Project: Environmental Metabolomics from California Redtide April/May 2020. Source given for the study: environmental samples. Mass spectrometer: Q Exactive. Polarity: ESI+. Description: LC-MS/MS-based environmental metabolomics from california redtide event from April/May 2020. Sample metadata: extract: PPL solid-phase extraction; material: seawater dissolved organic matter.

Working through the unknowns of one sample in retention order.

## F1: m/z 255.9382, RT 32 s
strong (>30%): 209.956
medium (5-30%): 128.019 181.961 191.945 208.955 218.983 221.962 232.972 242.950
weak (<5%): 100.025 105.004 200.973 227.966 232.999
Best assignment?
Reads as inorganic or metal-containing ion. Estimated probability 0.80.

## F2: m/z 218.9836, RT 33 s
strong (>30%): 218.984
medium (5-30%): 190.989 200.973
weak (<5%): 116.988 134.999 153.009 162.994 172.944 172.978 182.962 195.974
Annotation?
Reads as inorganic or metal-containing ion. A better scan would help confirm this. Estimated probability 0.78.

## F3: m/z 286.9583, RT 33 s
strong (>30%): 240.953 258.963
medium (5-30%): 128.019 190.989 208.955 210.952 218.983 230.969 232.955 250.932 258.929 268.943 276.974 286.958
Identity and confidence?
Reads as inorganic or metal-containing ion. Estimated probability 0.80.
